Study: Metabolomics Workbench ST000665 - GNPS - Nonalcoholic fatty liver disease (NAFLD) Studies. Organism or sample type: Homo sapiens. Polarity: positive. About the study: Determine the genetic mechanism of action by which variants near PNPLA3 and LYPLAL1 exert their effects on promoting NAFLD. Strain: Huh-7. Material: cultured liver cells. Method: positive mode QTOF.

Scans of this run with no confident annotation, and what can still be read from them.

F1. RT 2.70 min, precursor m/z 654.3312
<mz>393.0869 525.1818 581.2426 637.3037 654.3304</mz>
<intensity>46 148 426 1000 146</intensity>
<label>"C15H23O8P2+" "C25H35O8P2+" "C29H43O8P2+ (loss of C4H11N)" "C33H51O8P2+ (loss of NH3)" "precursor"</label>
Best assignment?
[M+NH4]+ of C33H50O8P2; best candidate, uncertain: CC(C)(C)c1ccc(OP2(=O)OCC3(CO2)COP(=O)(Oc2ccc(C(C)(C)C)cc2C(C)(C)C)OC3)c(C(C)(C)C)c1.
Structure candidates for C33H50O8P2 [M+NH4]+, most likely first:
CC(C)(C)c1ccc(OP2(=O)OCC3(CO2)COP(=O)(Oc2ccc(C(C)(C)C)cc2C(C)(C)C)OC3)c(C(C)(C)C)c1 (63%)
something else (37%)

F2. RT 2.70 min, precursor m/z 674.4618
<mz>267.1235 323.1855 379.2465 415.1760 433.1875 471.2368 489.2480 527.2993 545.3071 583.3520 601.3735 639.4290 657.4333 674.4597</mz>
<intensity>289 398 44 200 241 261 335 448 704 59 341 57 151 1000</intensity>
<label>"C14H19O5+" "C18H27O5+" "C22H35O5+" "" "C23H29O8+" "" "C27H37O8+" "" "" "" "C35H53O8+ (loss of C4H11N)" "C39H59O7+ (loss of H2O + NH3)" "C39H61O8+ (loss of NH3)" "precursor"</label>
Identity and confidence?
Ion formula C39H64NO8+; adduct and structure open. Class: Benzene and substituted derivatives.

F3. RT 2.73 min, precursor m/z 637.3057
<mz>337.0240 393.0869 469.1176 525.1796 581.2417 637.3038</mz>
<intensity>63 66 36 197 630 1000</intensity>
<label>"C11H15O8P2+" "C15H23O8P2+" "C21H27O8P2+" "C25H35O8P2+" "C29H43O8P2+ (loss of C4H8)" "precursor"</label>
Best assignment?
Tentative composition C33H51O8P2+. This ion alone may not settle the call.

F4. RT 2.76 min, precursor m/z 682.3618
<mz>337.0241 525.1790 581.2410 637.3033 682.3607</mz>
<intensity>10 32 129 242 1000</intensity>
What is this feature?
Neutral losses: C2H7N to 637.3033. Tentative formulas, best first: C35H56NO10S+ (score 0.11, explains 94%). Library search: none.

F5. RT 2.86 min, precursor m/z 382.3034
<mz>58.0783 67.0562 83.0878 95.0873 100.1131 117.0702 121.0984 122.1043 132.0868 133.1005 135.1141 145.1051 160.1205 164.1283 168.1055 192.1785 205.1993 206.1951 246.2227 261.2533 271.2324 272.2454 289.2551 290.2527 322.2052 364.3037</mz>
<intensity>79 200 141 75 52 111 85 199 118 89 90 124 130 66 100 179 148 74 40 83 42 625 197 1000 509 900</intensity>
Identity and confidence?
Tentative composition C23H41O4+. What was isolated is the M+1 isotope of that ion.

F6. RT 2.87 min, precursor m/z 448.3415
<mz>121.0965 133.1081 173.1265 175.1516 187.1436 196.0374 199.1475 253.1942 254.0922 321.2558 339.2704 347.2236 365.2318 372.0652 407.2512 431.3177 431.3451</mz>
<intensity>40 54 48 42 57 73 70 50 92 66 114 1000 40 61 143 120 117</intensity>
<label>"" "" "" "" "" "" "C15H19+" "" "" "" "C24H35O+" "C21H31O4+" "" "" "" "C27H43O4+ (loss of NH3)" ""</label>
Which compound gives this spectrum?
Tentative composition C27H46NO4+. Class: Steroids and steroid derivatives.
Structure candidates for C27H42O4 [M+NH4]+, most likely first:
Hecogenin, CC1CCC2(OC1)OC1CC3C4CCC5CC(O)CCC5(C)C4CC(=O)C3(C)C1C2C (18%)
something else (82%)

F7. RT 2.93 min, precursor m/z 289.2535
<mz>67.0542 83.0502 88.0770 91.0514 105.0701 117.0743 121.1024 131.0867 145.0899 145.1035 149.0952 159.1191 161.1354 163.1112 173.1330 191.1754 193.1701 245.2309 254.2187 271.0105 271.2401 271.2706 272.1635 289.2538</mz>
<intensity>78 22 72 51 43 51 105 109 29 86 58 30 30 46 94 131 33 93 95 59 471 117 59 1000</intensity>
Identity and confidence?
Ion formula C20H33O+; adduct and structure open.

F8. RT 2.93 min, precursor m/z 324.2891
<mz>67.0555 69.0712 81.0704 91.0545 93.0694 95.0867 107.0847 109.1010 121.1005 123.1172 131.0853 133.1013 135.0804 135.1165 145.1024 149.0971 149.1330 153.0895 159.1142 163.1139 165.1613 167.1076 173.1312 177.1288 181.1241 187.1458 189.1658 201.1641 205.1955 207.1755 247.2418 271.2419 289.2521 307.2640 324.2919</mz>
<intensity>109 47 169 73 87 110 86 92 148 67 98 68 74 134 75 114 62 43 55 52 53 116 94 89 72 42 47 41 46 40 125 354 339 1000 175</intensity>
<label>"C5H7+" "" "C6H9+" "C7H7+" "C7H9+" "C7H11+" "C8H11+" "C8H13+" "C9H13+" "C9H15+" "C10H11+" "C10H13+" "C9H11O+" "C10H15+" "C11H13+" "C10H13O+" "C11H17+" "" "" "" "" "C10H15O2+" "" "C12H17O+" "" "" "" "" "C15H25+" "C14H23O+" "C18H31+ (loss of C2H7NO2)" "C20H31+ (loss of 2 H2O + NH3)" "C20H33O+ (loss of H2O + NH3)" "C20H35O2+ (loss of NH3)" "precursor"</label>
What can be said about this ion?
Probably FA 20:3, C20H34O2, as [M+NH4]+.

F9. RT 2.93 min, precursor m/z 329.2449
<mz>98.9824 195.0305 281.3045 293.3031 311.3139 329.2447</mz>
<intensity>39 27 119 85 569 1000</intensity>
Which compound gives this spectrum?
Ion formula C20H34NaO2+; adduct and structure open. This ion alone may not settle the call.

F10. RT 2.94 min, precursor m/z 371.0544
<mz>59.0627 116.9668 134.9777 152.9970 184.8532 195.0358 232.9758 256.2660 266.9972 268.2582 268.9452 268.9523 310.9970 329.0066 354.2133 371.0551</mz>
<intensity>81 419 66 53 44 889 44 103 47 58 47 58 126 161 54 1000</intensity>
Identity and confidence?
Reads as metal adduct ion.

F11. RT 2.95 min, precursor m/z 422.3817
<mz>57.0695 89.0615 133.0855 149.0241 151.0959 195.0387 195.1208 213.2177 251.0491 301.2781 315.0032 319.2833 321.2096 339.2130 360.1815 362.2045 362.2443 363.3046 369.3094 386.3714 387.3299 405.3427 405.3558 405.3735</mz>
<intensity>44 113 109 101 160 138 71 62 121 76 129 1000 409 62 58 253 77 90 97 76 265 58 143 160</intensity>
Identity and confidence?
Tentative composition C23H52NO5+. A better scan would help confirm this.

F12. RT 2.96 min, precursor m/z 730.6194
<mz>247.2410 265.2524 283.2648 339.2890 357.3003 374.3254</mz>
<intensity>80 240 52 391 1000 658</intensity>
<label>"C18H31+" "C18H33O+" "C18H35O2+" "C21H39O3+" "C21H41O4+" "C21H44NO4+"</label>
Which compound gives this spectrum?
Probably MG 18:1, C21H40O4, as [2M+NH4]+. This ion alone may not settle the call.

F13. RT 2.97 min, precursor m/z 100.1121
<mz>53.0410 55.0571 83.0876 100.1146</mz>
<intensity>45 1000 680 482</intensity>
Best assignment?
Tentative composition C6H14N+. A better scan would help confirm this.

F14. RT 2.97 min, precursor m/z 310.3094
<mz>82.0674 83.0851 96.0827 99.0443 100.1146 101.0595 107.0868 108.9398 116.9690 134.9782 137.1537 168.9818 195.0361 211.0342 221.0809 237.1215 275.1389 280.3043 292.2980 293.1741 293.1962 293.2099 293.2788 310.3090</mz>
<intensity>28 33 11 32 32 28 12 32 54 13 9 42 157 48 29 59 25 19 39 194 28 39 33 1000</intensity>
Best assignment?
Tentative composition C20H40NO+.

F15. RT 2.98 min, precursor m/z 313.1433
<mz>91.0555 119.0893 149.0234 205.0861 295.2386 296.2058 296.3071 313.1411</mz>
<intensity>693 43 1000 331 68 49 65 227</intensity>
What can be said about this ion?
Tentative formulas, best first: C19H21O4+ (score 0.80, explains 47%). If right, neutral C19H20O4, [M+H]+. Assuming C19H21O4+: peaks explained: 205.0861 C12H13O3+, 149.0234 C8H5O3+, 91.0555 C7H7+. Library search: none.

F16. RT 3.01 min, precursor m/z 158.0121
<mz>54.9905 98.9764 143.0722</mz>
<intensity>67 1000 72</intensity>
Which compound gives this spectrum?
Reads as inorganic or metal-containing ion.
